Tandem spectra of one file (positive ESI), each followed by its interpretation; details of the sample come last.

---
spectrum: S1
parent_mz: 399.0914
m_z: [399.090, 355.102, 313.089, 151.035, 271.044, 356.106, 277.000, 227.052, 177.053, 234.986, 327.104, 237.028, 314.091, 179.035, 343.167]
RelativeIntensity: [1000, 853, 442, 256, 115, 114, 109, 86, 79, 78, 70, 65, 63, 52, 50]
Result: Tentatively Furaneol 4-(6-malonylglucoside), CC1=C(OC2OC(COC(=O)CC(=O)O)C(O)C(O)C2O)C(=O)C(C)O1 or a related isomer (C15H20O11, [M+Na]+). (p = 0.55). Eluted at 2.5 min.
Structure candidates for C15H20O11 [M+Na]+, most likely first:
  Furaneol 4-(6-malonylglucoside), CC1=C(OC2OC(COC(=O)CC(=O)O)C(O)C(O)C2O)C(=O)C(C)O1: 55%
  CC1=C(OC2OC(COC(=O)CC(=O)O)C(O)C(O)C2O)OC(C)C1=O: 9%
  none of these: 36%
Assigned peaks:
  399.090 precursor
  355.102 C14H20NaO9+ (loss of CO2)
  327.104 C13H20NaO8+ (loss of C2O3)
  313.089 C12H18NaO8+ (loss of C3H2O3)
  271.044 C11H11O8+ (loss of C4H9NaO3)
  227.052 C8H12NaO6+ (loss of C7H8O5)
  179.035 C9H7O4+
  177.053 C8H10NaO3+

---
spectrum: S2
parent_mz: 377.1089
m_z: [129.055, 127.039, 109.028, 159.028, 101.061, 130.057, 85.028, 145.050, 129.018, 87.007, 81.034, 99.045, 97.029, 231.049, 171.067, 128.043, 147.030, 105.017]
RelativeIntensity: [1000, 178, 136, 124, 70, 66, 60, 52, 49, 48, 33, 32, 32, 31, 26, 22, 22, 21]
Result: Tentatively Furaneol 4-(6-malonylglucoside), CC1=C(OC2OC(COC(=O)CC(=O)O)C(O)C(O)C2O)C(=O)C(C)O1 or a related isomer (C15H20O11, [M+H]+). (p = 0.54). Eluted at 2.5 min.
Structure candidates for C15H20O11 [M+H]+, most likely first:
  Furaneol 4-(6-malonylglucoside), CC1=C(OC2OC(COC(=O)CC(=O)O)C(O)C(O)C2O)C(=O)C(C)O1: 54%
  CC1=C(OC2OC(COC(=O)CC(=O)O)C(O)C(O)C2O)OC(C)C1=O: 5%
  none of these: 41%
Assigned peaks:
  159.028 C6H7O5+
  145.050 C6H9O4+
  129.055 C6H9O3+
  129.018 C5H5O4+
  127.039 C6H7O3+
  109.028 C6H5O2+
  87.007 C3H3O3+
  85.028 C4H5O2+

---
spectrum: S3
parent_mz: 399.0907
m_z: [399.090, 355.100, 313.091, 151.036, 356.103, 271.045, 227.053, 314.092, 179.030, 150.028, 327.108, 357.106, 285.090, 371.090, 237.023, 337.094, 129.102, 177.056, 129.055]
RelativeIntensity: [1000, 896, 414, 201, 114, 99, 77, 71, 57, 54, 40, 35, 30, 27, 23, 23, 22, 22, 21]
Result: Tentatively Furaneol 4-(6-malonylglucoside), CC1=C(OC2OC(COC(=O)CC(=O)O)C(O)C(O)C2O)C(=O)C(C)O1 or a related isomer (C15H20O11, [M+Na]+). (p = 0.56). Eluted at 2.5 min.
Structure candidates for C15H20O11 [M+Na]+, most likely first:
  Furaneol 4-(6-malonylglucoside), CC1=C(OC2OC(COC(=O)CC(=O)O)C(O)C(O)C2O)C(=O)C(C)O1: 56%
  CC1=C(OC2OC(COC(=O)CC(=O)O)C(O)C(O)C2O)OC(C)C1=O: 9%
  none of these: 35%
Assigned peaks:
  399.090 precursor
  355.100 C14H20NaO9+ (loss of CO2)
  271.045 C11H11O8+ (loss of C4H9NaO3)
  227.053 C8H12NaO6+ (loss of C7H8O5)
  151.036 C6H8NaO3+

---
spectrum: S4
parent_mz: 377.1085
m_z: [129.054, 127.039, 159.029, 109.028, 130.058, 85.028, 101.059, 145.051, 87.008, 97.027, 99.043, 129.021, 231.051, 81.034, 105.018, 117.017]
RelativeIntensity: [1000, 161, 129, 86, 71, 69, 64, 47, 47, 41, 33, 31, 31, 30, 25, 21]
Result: Tentatively Furaneol 4-(6-malonylglucoside), CC1=C(OC2OC(COC(=O)CC(=O)O)C(O)C(O)C2O)C(=O)C(C)O1 or a related isomer (C15H20O11, [M+H]+). (p = 0.54). Eluted at 2.5 min.
Structure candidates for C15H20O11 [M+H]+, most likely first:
  Furaneol 4-(6-malonylglucoside), CC1=C(OC2OC(COC(=O)CC(=O)O)C(O)C(O)C2O)C(=O)C(C)O1: 54%
  CC1=C(OC2OC(COC(=O)CC(=O)O)C(O)C(O)C2O)OC(C)C1=O: 5%
  none of these: 41%
Assigned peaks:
  159.029 C6H7O5+
  145.051 C6H9O4+
  129.054 C6H9O3+
  127.039 C6H7O3+
  109.028 C6H5O2+
  101.059 C5H9O2+
  87.008 C3H3O3+
  85.028 C4H5O2+

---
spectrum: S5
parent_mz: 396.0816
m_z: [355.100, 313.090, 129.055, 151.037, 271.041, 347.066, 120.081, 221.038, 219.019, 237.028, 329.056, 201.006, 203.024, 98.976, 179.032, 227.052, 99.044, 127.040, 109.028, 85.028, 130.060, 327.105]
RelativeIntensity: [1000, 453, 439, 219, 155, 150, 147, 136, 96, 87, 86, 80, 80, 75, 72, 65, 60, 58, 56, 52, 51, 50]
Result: Candidate ion formulas, none certain: C15H20FKN3O4S+ (score 0.52, explains 96%). Top candidate: [M+K]+ of C15H20FN3O4S. If C15H20FKN3O4S+: assigned ions: 271.041 C10H16KO4S+, 237.028 C8H10KN2O4+, 227.052 C14H11OS+, 219.019 C5H12KN2O3S+, 129.055 C6H9O3+, 127.040 C3H8FO4+, 120.081 C8H10N+, 109.028 C6H5O2+, 99.044 C5H7O2+, 85.028 C4H5O2+. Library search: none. Eluted at 2.6 min.

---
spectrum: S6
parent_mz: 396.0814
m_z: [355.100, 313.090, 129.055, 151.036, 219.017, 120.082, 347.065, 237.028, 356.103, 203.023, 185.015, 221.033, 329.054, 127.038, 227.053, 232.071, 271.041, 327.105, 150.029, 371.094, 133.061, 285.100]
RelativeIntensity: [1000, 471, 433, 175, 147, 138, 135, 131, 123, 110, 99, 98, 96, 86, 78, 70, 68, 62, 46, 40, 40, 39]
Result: Small ions: 129.055 C6H9O3+. Candidate ion formulas, none certain: C14H19KN3O8+ (score 0.11, explains 72%). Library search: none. Eluted at 2.6 min.

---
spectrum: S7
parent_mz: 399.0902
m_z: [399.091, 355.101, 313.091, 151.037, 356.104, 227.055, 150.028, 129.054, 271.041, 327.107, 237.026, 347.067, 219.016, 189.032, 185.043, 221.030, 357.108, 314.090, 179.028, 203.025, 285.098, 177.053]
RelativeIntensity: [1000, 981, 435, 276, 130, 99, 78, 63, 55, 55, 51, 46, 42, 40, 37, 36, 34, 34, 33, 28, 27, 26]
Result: Tentatively Furaneol 4-(6-malonylglucoside), CC1=C(OC2OC(COC(=O)CC(=O)O)C(O)C(O)C2O)C(=O)C(C)O1 or a related isomer (C15H20O11, [M+Na]+). (p = 0.55). Eluted at 2.6 min.
Structure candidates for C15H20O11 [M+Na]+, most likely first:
  Furaneol 4-(6-malonylglucoside), CC1=C(OC2OC(COC(=O)CC(=O)O)C(O)C(O)C2O)C(=O)C(C)O1: 55%
  CC1=C(OC2OC(COC(=O)CC(=O)O)C(O)C(O)C2O)OC(C)C1=O: 9%
  none of these: 36%
Assigned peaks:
  399.091 precursor
  355.101 C14H20NaO9+ (loss of CO2)
  313.091 C12H18NaO8+ (loss of C3H2O3)
  271.041 C9H12NaO8+ (loss of C6H8O3)
  227.055 C10H11O6+ (loss of C5H9NaO5)
  151.037 C6H8NaO3+
  129.054 C6H9O3+

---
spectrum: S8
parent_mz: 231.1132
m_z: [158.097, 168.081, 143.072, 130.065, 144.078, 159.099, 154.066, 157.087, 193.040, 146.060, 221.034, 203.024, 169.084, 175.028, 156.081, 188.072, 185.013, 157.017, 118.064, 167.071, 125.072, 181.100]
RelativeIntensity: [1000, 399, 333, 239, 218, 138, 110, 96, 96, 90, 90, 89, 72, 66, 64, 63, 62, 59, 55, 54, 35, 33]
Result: [M+H]+ of C13H14N2O2, probably Tetrahydroharman-3-carboxylic acid, CC1NC(C(=O)O)Cc2c1[nH]c1ccccc21. Likely class: Harmala alkaloids. This scan alone may not settle the call. (p = 0.80). Eluted at 2.6 min.
Structure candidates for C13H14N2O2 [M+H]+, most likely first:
  Tetrahydroharman-3-carboxylic acid, CC1NC(C(=O)O)Cc2c1[nH]c1ccccc21: 80%
  none of these: 20%
Assigned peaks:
  168.081 C12H10N+ (loss of CH5NO2)
  158.097 C11H12N+ (loss of C2H3NO2)
  156.081 C11H10N+ (loss of C2H5NO2)
  146.060 C9H8NO+ (loss of C4H7NO)
  143.072 C10H9N+•
  130.065 C9H8N+ indolylmethyl (quinolinium)

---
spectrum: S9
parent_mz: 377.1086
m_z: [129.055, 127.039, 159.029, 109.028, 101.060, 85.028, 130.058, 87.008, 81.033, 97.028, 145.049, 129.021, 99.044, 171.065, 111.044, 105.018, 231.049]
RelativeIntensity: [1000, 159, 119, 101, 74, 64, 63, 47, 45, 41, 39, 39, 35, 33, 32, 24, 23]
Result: Tentatively Furaneol 4-(6-malonylglucoside), CC1=C(OC2OC(COC(=O)CC(=O)O)C(O)C(O)C2O)C(=O)C(C)O1 or a related isomer (C15H20O11, [M+H]+). (p = 0.54). Eluted at 2.6 min.
Structure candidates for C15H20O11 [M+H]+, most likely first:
  Furaneol 4-(6-malonylglucoside), CC1=C(OC2OC(COC(=O)CC(=O)O)C(O)C(O)C2O)C(=O)C(C)O1: 54%
  CC1=C(OC2OC(COC(=O)CC(=O)O)C(O)C(O)C2O)OC(C)C1=O: 5%
  none of these: 41%
Assigned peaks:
  159.029 C6H7O5+
  129.055 C6H9O3+
  127.039 C6H7O3+
  109.028 C6H5O2+
  101.060 C5H9O2+
  97.028 C5H5O2+
  87.008 C3H3O3+
  85.028 C4H5O2+
  81.033 C5H5O+

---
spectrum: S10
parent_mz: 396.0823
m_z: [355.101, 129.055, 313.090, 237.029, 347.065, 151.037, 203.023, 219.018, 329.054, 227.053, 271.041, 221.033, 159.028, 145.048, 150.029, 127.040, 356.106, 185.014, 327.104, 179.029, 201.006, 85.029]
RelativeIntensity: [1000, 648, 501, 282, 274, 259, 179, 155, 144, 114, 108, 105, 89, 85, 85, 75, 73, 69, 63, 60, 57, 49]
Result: Small ions: 129.055 C6H9O3+, 127.040 C6H7O3+. No formula scored well. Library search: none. Eluted at 2.7 min.

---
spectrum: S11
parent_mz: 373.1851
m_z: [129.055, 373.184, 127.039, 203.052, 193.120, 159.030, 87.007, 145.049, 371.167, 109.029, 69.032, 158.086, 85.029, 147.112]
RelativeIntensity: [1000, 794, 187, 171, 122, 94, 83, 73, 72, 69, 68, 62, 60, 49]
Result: C16H30NaO8+; most likely C16H30O8 as [M+Na]+. No structure assigned. This scan alone may not settle the call. (p = 0.83). Eluted at 2.8 min.
Assigned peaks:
  373.184 precursor
  203.052 C6H12NaO6+ (loss of C10H18O2)
  193.120 C10H18NaO2+ (loss of C6H12O6)
  159.030 C6H7O5+
  129.055 C6H9O3+
  127.039 C6H7O3+
  109.029 C6H5O2+
  87.007 C3H3O3+
  85.029 C4H5O2+
  69.032 C2H6NaO+

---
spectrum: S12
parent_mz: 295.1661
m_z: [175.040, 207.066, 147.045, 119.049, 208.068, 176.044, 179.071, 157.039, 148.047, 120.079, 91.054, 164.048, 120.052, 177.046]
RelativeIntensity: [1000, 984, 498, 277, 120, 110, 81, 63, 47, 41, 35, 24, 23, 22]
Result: The ion is C15H23N2O4+. (p = 0.99). Eluted at 2.8 min.
Assigned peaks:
  207.066 C11H11O4+ (loss of C4H12N2)
  179.071 C10H11O3+ (loss of C5H12N2O)
  147.045 C9H7O2+ (loss of C6H16N2O2)
  119.049 C8H7O+ (loss of C7H16N2O3)

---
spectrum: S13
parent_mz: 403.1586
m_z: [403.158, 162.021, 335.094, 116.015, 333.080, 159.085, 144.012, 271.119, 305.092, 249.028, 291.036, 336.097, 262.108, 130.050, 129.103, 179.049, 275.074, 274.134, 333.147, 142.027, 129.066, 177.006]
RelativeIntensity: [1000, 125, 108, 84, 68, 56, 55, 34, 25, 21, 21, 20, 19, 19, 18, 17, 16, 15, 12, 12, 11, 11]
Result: Precursor loses C5H8 to 335.094. Small ions: 130.050 C5H8NO3+, 129.103 C6H13N2O+, 129.066 C5H9N2O2+. No formula scored well. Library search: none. Eluted at 2.8 min.

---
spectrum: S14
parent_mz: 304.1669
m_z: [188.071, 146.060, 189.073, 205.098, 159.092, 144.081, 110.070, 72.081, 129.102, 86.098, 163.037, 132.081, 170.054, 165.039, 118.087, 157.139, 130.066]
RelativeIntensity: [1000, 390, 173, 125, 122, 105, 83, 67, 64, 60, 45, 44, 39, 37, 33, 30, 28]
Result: Tentatively Val-trp, CC(C)C(N)C(=O)NC(Cc1c[nH]c2ccccc12)C(=O)O or a related isomer (C16H21N3O3, [M+H]+). Likely class: Carboxylic acids and derivatives. (p = 0.61). Eluted at 2.9 min.
Structure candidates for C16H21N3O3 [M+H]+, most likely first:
  Val-trp, CC(C)C(N)C(=O)NC(Cc1c[nH]c2ccccc12)C(=O)O: 61%
  2-(2-aminopentanoylamino)-3-(1H-indol-3-yl)propanoic acid, CCCC(N)C(=O)NC(Cc1c[nH]c2ccccc12)C(=O)O: 7%
  tryptophylvaline, CC(C)C(NC(=O)C(N)Cc1c[nH]c2ccccc12)C(=O)O: 4%
  none of these: 28%
Assigned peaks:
  205.098 C11H13N2O2+ (loss of C5H9NO)
  188.071 C11H10NO2+ (loss of C5H12N2O)
  159.092 C10H11N2+ (loss of C6H11NO3)
  146.060 C9H8NO+ (loss of C7H14N2O2)
  144.081 C10H10N+ (loss of C6H12N2O3)
  132.081 C9H10N+ (loss of C7H12N2O3)
  129.102 C6H13N2O+ (loss of C10H9NO2)
  72.081 C4H10N+

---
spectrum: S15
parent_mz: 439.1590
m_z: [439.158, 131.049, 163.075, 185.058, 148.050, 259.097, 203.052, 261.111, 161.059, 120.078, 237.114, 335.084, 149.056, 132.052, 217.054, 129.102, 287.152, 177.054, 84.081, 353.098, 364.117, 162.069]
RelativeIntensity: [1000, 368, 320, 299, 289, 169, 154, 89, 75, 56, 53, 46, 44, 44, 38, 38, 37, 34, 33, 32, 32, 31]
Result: Small ions: 129.102 C6H13N2O+, 84.081 C5H10N+. No formula scored well. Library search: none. Eluted at 2.9 min.

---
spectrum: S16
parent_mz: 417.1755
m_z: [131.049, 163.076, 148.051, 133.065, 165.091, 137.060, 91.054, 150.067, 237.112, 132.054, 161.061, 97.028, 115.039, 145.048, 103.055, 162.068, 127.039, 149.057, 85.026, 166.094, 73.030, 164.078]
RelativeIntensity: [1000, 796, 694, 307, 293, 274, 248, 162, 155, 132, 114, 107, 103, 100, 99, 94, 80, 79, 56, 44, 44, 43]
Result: C19H29O10+; most likely C19H28O10 as [M+H]+. No structure assigned. (p = 0.88). Eluted at 3.0 min.
Structure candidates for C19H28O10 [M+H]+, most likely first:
  COc1cc(C=CCO)ccc1OC(CO)COC1OC(CO)C(O)C(O)C1O: 36%
  COc1cc(C=CCOC(CO)COC2OC(CO)C(O)C(O)C2O)ccc1O: 9%
  COc1cc(C=CCOCC(O)COC2OC(CO)C(O)C(O)C2O)ccc1O: 4%
  none of these: 51%
Assigned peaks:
  237.112 C13H17O4+ (loss of C6H12O6)
  165.091 C10H13O2+
  163.076 C10H11O2+
  161.061 C10H9O2+
  150.067 C9H10O2+•
  148.051 C9H8O2+•
  137.060 C8H9O2+
  133.065 C9H9O+
  131.049 C9H7O+
  127.039 C6H7O3+
  115.039 C5H7O3+
  103.055 C8H7+
  97.028 C5H5O2+
  91.054 C7H7+

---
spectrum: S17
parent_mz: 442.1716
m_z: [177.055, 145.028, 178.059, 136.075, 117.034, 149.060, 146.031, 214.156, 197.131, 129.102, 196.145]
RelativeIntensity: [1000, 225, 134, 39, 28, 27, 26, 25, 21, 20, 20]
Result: Tentative composition C20H28NO10+. (p = 0.87). Eluted at 3.1 min.
Assigned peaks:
  177.055 C10H9O3+
  145.028 C9H5O2+

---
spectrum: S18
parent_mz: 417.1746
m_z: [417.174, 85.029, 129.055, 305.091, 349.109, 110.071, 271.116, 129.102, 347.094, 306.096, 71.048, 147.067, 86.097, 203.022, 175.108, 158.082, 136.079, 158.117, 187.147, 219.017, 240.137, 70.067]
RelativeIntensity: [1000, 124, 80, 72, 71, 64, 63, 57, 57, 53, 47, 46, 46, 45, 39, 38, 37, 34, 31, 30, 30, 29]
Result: Precursor loses C6H10O4 to 271.116. Small ions: 129.055 C6H9O3+, 110.071 C5H8N3+, 86.097 C5H12N+, 85.029 C4H5O2+. No formula scored well. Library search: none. Eluted at 3.1 min.

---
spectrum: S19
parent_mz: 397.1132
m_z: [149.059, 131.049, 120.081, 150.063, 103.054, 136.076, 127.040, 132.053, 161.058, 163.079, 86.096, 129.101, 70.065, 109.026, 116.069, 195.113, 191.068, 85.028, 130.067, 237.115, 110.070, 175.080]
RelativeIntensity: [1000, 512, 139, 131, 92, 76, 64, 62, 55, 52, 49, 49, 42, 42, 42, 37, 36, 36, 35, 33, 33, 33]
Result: Small ions: 120.081 C8H10N+, 103.054 C8H7+. No formula scored well. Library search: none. Eluted at 3.2 min.

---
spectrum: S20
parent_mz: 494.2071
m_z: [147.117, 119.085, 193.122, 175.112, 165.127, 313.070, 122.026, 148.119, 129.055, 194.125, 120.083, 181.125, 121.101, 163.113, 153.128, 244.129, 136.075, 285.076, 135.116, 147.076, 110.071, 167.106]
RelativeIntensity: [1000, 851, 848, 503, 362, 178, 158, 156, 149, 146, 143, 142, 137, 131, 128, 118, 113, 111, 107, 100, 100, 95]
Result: Small ions: 153.128 C10H17O+, 147.117 C11H15+, 147.076 C5H11N2O3+, 129.055 C6H9O3+, 121.101 C9H13+, 119.085 C9H11+. No formula scored well. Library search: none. Eluted at 3.2 min.

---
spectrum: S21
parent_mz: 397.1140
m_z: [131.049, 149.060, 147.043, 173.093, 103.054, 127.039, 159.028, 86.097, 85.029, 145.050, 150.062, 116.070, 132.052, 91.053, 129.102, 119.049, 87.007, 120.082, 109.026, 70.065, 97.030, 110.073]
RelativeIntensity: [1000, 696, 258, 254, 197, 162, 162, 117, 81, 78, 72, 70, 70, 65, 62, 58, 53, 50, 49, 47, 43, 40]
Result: Small ions: 103.054 C8H7+, 86.097 C5H12N+. No formula scored well. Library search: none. Eluted at 3.3 min.

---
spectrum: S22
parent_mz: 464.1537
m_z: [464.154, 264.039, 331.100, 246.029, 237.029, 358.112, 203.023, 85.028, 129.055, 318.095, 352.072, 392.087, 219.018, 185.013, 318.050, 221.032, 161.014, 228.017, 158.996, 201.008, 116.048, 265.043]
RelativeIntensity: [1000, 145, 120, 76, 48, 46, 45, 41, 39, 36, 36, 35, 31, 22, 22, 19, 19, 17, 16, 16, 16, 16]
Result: C20H27NNaO10+; most likely C20H27NO10 as [M+Na]+. No structure assigned. This ion alone may not settle the call. (p = 0.80). Eluted at 3.3 min.
Assigned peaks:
  464.154 precursor
  331.100 C12H20NaO9+ (loss of C8H7NO)
  318.095 C14H17NNaO6+ (loss of C6H10O4)
  221.032 C10H7NO5+•
  129.055 C6H9O3+
  85.028 C4H5O2+

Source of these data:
Source given for the study: food metagenome
Instrument: maXis
Method: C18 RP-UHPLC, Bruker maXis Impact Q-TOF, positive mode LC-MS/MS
Extract: ethanol
Material: food and beverage
Title: Global Foodomics dataset 3500
Tags: food
